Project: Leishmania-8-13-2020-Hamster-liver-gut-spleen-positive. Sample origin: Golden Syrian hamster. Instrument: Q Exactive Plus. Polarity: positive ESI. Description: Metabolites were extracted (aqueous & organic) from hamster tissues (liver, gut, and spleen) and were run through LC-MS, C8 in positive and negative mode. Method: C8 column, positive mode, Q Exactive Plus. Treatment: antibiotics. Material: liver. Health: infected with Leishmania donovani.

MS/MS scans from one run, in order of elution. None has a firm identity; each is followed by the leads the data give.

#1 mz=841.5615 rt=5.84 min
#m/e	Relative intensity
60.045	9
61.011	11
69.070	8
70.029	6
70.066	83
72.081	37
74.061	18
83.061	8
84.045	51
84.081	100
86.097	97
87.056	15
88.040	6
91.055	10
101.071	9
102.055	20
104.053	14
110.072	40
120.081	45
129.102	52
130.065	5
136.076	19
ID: By mass alone: 130.065 C9H8N+, 120.081 C8H10N+, 110.072 C5H8N3+, 102.055 C4H8NO2+, 101.071 C4H9N2O+, 91.055 C7H7+, 88.040 C3H6NO2+, 87.056 C3H7N2O+, 86.097 C5H12N+, 84.081 C5H10N+, 84.045 C4H6NO+, 83.061 C4H7N2+, 74.061 C3H8NO+, 72.081 C4H10N+, 70.066 C4H8N+, 70.029 C3H4NO+, 69.070 C5H9+, 60.045 C2H6NO+. Often a marker: 120.081 (phenylalanine immonium), 110.072 (histidine immonium), 86.097 (leucine or isoleucine immonium); isomers are possible. Formula: undetermined. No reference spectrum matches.

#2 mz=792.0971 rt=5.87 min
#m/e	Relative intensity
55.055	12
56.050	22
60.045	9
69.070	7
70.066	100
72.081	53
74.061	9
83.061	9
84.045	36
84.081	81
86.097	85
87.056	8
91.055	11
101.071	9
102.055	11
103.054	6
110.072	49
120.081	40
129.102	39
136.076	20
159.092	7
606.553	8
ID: By mass alone: 159.092 C10H11N2+, 120.081 C8H10N+, 110.072 C5H8N3+, 103.054 C8H7+, 102.055 C4H8NO2+, 101.071 C4H9N2O+, 91.055 C7H7+, 87.056 C3H7N2O+, 86.097 C5H12N+, 84.081 C5H10N+, 84.045 C4H6NO+, 83.061 C4H7N2+, 74.061 C3H8NO+, 72.081 C4H10N+, 70.066 C4H8N+, 69.070 C5H9+, 60.045 C2H6NO+, 56.050 C3H6N+, 55.055 C4H7+. Often a marker: 120.081 (phenylalanine immonium), 110.072 (histidine immonium), 84.081 (lysine or pipecolate immonium); isomers are possible. Formula: undetermined. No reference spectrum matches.

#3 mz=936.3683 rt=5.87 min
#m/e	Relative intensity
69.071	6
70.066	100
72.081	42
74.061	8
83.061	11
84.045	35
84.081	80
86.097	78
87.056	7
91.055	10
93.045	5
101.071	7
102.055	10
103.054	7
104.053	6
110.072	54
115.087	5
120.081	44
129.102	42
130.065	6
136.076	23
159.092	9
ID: By mass alone: 159.092 C10H11N2+, 130.065 C9H8N+, 120.081 C8H10N+, 115.087 C5H11N2O+, 110.072 C5H8N3+, 103.054 C8H7+, 102.055 C4H8NO2+, 101.071 C4H9N2O+, 93.045 C5H5N2+, 91.055 C7H7+, 87.056 C3H7N2O+, 86.097 C5H12N+, 84.081 C5H10N+, 84.045 C4H6NO+, 83.061 C4H7N2+, 74.061 C3H8NO+, 72.081 C4H10N+, 70.066 C4H8N+, 69.071 C5H9+. Often a marker: 120.081 (phenylalanine immonium), 110.072 (histidine immonium), 84.081 (lysine or pipecolate immonium); isomers are possible. Formula: undetermined. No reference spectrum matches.

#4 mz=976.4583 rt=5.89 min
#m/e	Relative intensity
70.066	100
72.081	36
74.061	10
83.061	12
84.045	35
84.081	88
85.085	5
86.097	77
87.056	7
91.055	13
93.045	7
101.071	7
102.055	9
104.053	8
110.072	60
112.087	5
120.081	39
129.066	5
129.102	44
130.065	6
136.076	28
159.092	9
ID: By mass alone: 159.092 C10H11N2+, 130.065 C9H8N+, 129.066 C5H9N2O2+, 120.081 C8H10N+, 112.087 C5H10N3+, 110.072 C5H8N3+, 102.055 C4H8NO2+, 101.071 C4H9N2O+, 93.045 C5H5N2+, 91.055 C7H7+, 87.056 C3H7N2O+, 86.097 C5H12N+, 84.081 C5H10N+, 84.045 C4H6NO+, 83.061 C4H7N2+, 74.061 C3H8NO+, 72.081 C4H10N+, 70.066 C4H8N+. Often a marker: 120.081 (phenylalanine immonium), 110.072 (histidine immonium), 84.081 (lysine or pipecolate immonium); isomers are possible. Formula: undetermined. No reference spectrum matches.

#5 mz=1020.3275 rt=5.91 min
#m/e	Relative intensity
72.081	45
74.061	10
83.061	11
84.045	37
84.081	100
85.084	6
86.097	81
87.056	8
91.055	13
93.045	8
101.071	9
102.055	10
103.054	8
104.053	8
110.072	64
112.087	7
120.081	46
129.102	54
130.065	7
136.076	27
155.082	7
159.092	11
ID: By mass alone: 159.092 C10H11N2+, 130.065 C9H8N+, 120.081 C8H10N+, 110.072 C5H8N3+, 103.054 C8H7+, 102.055 C4H8NO2+, 101.071 C4H9N2O+, 93.045 C5H5N2+, 91.055 C7H7+, 87.056 C3H7N2O+, 86.097 C5H12N+, 84.081 C5H10N+, 84.045 C4H6NO+, 83.061 C4H7N2+, 74.061 C3H8NO+, 72.081 C4H10N+. Often a marker: 120.081 (phenylalanine immonium), 110.072 (histidine immonium), 84.081 (lysine or pipecolate immonium); isomers are possible. Formula: undetermined. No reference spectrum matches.

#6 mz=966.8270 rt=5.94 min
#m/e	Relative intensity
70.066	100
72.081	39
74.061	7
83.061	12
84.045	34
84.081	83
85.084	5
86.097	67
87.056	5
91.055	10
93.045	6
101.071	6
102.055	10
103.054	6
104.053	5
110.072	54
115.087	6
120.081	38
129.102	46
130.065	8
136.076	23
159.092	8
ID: By mass alone: 159.092 C10H11N2+, 130.065 C9H8N+, 120.081 C8H10N+, 115.087 C5H11N2O+, 110.072 C5H8N3+, 103.054 C8H7+, 102.055 C4H8NO2+, 101.071 C4H9N2O+, 93.045 C5H5N2+, 91.055 C7H7+, 87.056 C3H7N2O+, 86.097 C5H12N+, 84.081 C5H10N+, 84.045 C4H6NO+, 83.061 C4H7N2+, 74.061 C3H8NO+, 72.081 C4H10N+, 70.066 C4H8N+. Often a marker: 120.081 (phenylalanine immonium), 110.072 (histidine immonium), 86.097 (leucine or isoleucine immonium); isomers are possible. Formula: undetermined. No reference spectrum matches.

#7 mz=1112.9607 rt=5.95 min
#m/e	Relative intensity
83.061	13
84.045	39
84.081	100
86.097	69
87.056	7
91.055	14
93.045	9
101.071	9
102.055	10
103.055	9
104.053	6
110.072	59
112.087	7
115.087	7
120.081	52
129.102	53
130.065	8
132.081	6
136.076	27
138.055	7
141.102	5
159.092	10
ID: By mass alone: 159.092 C10H11N2+, 138.055 C7H8NO2+, 132.081 C9H10N+, 130.065 C9H8N+, 120.081 C8H10N+, 115.087 C5H11N2O+, 112.087 C5H10N3+, 110.072 C5H8N3+, 103.055 C8H7+, 102.055 C4H8NO2+, 101.071 C4H9N2O+, 93.045 C5H5N2+, 91.055 C7H7+, 87.056 C3H7N2O+, 86.097 C5H12N+, 84.081 C5H10N+, 84.045 C4H6NO+, 83.061 C4H7N2+. Often a marker: 120.081 (phenylalanine immonium), 110.072 (histidine immonium), 86.097 (leucine or isoleucine immonium); isomers are possible. Formula: undetermined. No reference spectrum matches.

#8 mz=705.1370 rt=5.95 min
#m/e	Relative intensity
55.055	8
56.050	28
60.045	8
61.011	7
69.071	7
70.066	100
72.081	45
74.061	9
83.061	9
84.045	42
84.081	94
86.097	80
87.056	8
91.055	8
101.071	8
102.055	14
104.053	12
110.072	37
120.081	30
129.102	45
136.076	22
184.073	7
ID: By mass alone: 120.081 C8H10N+, 110.072 C5H8N3+, 102.055 C4H8NO2+, 101.071 C4H9N2O+, 91.055 C7H7+, 87.056 C3H7N2O+, 86.097 C5H12N+, 84.081 C5H10N+, 84.045 C4H6NO+, 83.061 C4H7N2+, 74.061 C3H8NO+, 72.081 C4H10N+, 70.066 C4H8N+, 69.071 C5H9+, 60.045 C2H6NO+, 56.050 C3H6N+, 55.055 C4H7+. Often a marker: 120.081 (phenylalanine immonium), 110.072 (histidine immonium), 84.081 (lysine or pipecolate immonium); isomers are possible. Formula: undetermined. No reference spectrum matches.

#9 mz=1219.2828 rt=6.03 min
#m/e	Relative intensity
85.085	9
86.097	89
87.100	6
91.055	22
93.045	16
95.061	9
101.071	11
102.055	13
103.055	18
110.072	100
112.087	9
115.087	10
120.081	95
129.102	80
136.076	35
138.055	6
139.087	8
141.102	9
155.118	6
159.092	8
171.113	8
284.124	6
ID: By mass alone: 159.092 C10H11N2+, 139.087 C7H11N2O+, 120.081 C8H10N+, 115.087 C5H11N2O+, 110.072 C5H8N3+, 103.055 C8H7+, 102.055 C4H8NO2+, 101.071 C4H9N2O+, 95.061 C5H7N2+, 93.045 C5H5N2+, 91.055 C7H7+, 86.097 C5H12N+. Often a marker: 120.081 (phenylalanine immonium), 110.072 (histidine immonium), 91.055 (benzyl or tropylium); isomers are possible. Formula: undetermined. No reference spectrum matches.

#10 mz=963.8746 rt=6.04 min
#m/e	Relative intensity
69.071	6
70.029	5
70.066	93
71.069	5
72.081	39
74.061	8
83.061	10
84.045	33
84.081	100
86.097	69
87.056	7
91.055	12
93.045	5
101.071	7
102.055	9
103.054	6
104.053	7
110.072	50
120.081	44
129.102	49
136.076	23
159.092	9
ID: By mass alone: 159.092 C10H11N2+, 120.081 C8H10N+, 110.072 C5H8N3+, 103.054 C8H7+, 102.055 C4H8NO2+, 101.071 C4H9N2O+, 93.045 C5H5N2+, 91.055 C7H7+, 87.056 C3H7N2O+, 86.097 C5H12N+, 84.081 C5H10N+, 84.045 C4H6NO+, 83.061 C4H7N2+, 74.061 C3H8NO+, 72.081 C4H10N+, 70.066 C4H8N+, 70.029 C3H4NO+, 69.071 C5H9+. Often a marker: 120.081 (phenylalanine immonium), 110.072 (histidine immonium), 86.097 (leucine or isoleucine immonium); isomers are possible. Formula: undetermined. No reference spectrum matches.

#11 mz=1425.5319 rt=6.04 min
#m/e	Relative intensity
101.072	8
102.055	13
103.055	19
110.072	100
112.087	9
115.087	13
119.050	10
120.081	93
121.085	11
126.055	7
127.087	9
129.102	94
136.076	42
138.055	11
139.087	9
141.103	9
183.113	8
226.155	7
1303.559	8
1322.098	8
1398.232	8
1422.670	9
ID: By mass alone: 120.081 C8H10N+, 115.087 C5H11N2O+, 110.072 C5H8N3+, 103.055 C8H7+, 102.055 C4H8NO2+, 101.072 C4H9N2O+. Often a marker: 120.081 (phenylalanine immonium), 110.072 (histidine immonium); isomers are possible. Formula: undetermined. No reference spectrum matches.

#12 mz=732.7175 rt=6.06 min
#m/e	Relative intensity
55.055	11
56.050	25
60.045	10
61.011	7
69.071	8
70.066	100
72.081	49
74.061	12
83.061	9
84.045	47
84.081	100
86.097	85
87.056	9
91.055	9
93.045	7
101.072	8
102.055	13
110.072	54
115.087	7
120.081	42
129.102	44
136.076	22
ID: By mass alone: 120.081 C8H10N+, 115.087 C5H11N2O+, 110.072 C5H8N3+, 102.055 C4H8NO2+, 101.072 C4H9N2O+, 93.045 C5H5N2+, 91.055 C7H7+, 87.056 C3H7N2O+, 86.097 C5H12N+, 84.081 C5H10N+, 84.045 C4H6NO+, 83.061 C4H7N2+, 74.061 C3H8NO+, 72.081 C4H10N+, 70.066 C4H8N+, 69.071 C5H9+, 60.045 C2H6NO+, 56.050 C3H6N+, 55.055 C4H7+. Often a marker: 120.081 (phenylalanine immonium), 110.072 (histidine immonium), 86.097 (leucine or isoleucine immonium); isomers are possible. Tentative formulas, best first: C48H94NO3+ (75% of fragment height). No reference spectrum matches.

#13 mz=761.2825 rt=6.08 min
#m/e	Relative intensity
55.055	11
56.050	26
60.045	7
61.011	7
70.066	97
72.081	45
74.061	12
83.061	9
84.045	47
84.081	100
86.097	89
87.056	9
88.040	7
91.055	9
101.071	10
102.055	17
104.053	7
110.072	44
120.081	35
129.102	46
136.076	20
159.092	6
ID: By mass alone: 159.092 C10H11N2+, 120.081 C8H10N+, 110.072 C5H8N3+, 102.055 C4H8NO2+, 101.071 C4H9N2O+, 91.055 C7H7+, 88.040 C3H6NO2+, 87.056 C3H7N2O+, 86.097 C5H12N+, 84.081 C5H10N+, 84.045 C4H6NO+, 83.061 C4H7N2+, 74.061 C3H8NO+, 72.081 C4H10N+, 70.066 C4H8N+, 60.045 C2H6NO+, 56.050 C3H6N+, 55.055 C4H7+. Often a marker: 120.081 (phenylalanine immonium), 110.072 (histidine immonium), 86.097 (leucine or isoleucine immonium); isomers are possible. Formula: undetermined. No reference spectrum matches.

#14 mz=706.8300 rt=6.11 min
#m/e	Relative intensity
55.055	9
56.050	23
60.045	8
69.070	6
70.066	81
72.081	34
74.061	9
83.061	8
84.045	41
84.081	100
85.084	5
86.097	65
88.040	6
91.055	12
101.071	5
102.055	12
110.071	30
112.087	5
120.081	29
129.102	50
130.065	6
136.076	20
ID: By mass alone: 130.065 C9H8N+, 120.081 C8H10N+, 112.087 C5H10N3+, 110.071 C5H8N3+, 102.055 C4H8NO2+, 91.055 C7H7+, 88.040 C3H6NO2+, 86.097 C5H12N+, 84.081 C5H10N+, 84.045 C4H6NO+, 83.061 C4H7N2+, 74.061 C3H8NO+, 72.081 C4H10N+, 70.066 C4H8N+, 69.070 C5H9+, 60.045 C2H6NO+, 56.050 C3H6N+, 55.055 C4H7+. Often a marker: 120.081 (phenylalanine immonium), 110.071 (histidine immonium), 86.097 (leucine or isoleucine immonium); isomers are possible. Formula: undetermined. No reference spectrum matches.

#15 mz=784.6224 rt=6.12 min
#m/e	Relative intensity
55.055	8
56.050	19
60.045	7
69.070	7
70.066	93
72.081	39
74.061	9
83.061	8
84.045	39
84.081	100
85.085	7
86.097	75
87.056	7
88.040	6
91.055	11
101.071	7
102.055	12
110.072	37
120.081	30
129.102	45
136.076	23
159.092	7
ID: By mass alone: 159.092 C10H11N2+, 120.081 C8H10N+, 110.072 C5H8N3+, 102.055 C4H8NO2+, 101.071 C4H9N2O+, 91.055 C7H7+, 88.040 C3H6NO2+, 87.056 C3H7N2O+, 86.097 C5H12N+, 84.081 C5H10N+, 84.045 C4H6NO+, 83.061 C4H7N2+, 74.061 C3H8NO+, 72.081 C4H10N+, 70.066 C4H8N+, 69.070 C5H9+, 60.045 C2H6NO+, 56.050 C3H6N+, 55.055 C4H7+. Often a marker: 120.081 (phenylalanine immonium), 110.072 (histidine immonium), 86.097 (leucine or isoleucine immonium); isomers are possible. Formula: undetermined. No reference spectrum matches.

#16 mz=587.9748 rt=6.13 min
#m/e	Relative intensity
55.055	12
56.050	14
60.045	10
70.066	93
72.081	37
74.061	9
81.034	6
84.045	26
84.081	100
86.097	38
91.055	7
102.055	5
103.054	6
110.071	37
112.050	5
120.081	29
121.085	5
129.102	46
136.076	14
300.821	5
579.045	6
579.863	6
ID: By mass alone: 120.081 C8H10N+, 112.050 C4H6N3O+, 110.071 C5H8N3+, 103.054 C8H7+, 102.055 C4H8NO2+, 91.055 C7H7+, 86.097 C5H12N+, 84.081 C5H10N+, 84.045 C4H6NO+, 81.034 C5H5O+, 74.061 C3H8NO+, 72.081 C4H10N+, 70.066 C4H8N+, 60.045 C2H6NO+, 56.050 C3H6N+, 55.055 C4H7+. Often a marker: 120.081 (phenylalanine immonium), 110.071 (histidine immonium), 86.097 (leucine or isoleucine immonium); isomers are possible. Formula: undetermined. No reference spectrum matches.

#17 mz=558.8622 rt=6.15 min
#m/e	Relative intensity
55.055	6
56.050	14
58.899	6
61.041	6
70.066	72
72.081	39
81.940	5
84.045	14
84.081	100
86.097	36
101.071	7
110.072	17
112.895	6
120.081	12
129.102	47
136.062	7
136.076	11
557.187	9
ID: By mass alone: 120.081 C8H10N+, 101.071 C4H9N2O+, 86.097 C5H12N+, 84.081 C5H10N+, 84.045 C4H6NO+, 72.081 C4H10N+, 70.066 C4H8N+, 56.050 C3H6N+, 55.055 C4H7+. Often a marker: 86.097 (leucine or isoleucine immonium), 84.081 (lysine or pipecolate immonium), 70.066 (proline immonium); isomers are possible. Formula: undetermined. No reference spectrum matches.

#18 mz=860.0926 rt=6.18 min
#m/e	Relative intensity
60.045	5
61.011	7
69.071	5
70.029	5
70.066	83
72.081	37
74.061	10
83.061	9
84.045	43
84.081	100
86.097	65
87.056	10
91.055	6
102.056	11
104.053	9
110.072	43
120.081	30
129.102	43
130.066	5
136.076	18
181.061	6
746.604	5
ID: By mass alone: 120.081 C8H10N+, 110.072 C5H8N3+, 102.056 C4H8NO2+, 91.055 C7H7+, 87.056 C3H7N2O+, 86.097 C5H12N+, 84.081 C5H10N+, 84.045 C4H6NO+, 83.061 C4H7N2+, 74.061 C3H8NO+, 72.081 C4H10N+, 70.066 C4H8N+, 60.045 C2H6NO+. Often a marker: 120.081 (phenylalanine immonium), 110.072 (histidine immonium), 86.097 (leucine or isoleucine immonium); isomers are possible. Formula: undetermined. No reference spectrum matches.

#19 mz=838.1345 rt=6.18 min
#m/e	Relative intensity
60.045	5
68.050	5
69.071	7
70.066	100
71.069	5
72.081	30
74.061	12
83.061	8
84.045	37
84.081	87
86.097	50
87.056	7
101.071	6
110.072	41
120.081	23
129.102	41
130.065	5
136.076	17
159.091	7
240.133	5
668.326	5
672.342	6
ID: By mass alone: 159.091 C10H11N2+, 130.065 C9H8N+, 120.081 C8H10N+, 101.071 C4H9N2O+, 87.056 C3H7N2O+, 86.097 C5H12N+, 84.081 C5H10N+, 84.045 C4H6NO+, 83.061 C4H7N2+, 74.061 C3H8NO+, 72.081 C4H10N+, 70.066 C4H8N+, 69.071 C5H9+, 68.050 C4H6N+, 60.045 C2H6NO+. Often a marker: 120.081 (phenylalanine immonium), 86.097 (leucine or isoleucine immonium), 84.081 (lysine or pipecolate immonium); isomers are possible. Formula: undetermined. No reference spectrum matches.

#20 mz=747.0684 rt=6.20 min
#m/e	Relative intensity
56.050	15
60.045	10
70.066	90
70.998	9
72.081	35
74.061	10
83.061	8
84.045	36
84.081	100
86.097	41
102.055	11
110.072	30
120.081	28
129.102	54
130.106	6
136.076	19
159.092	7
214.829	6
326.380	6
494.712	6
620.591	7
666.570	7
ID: By mass alone: 159.092 C10H11N2+, 120.081 C8H10N+, 102.055 C4H8NO2+, 86.097 C5H12N+, 84.081 C5H10N+, 84.045 C4H6NO+, 83.061 C4H7N2+, 74.061 C3H8NO+, 72.081 C4H10N+, 70.066 C4H8N+, 60.045 C2H6NO+, 56.050 C3H6N+. Often a marker: 120.081 (phenylalanine immonium), 86.097 (leucine or isoleucine immonium), 84.081 (lysine or pipecolate immonium); isomers are possible. Formula: undetermined. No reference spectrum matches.
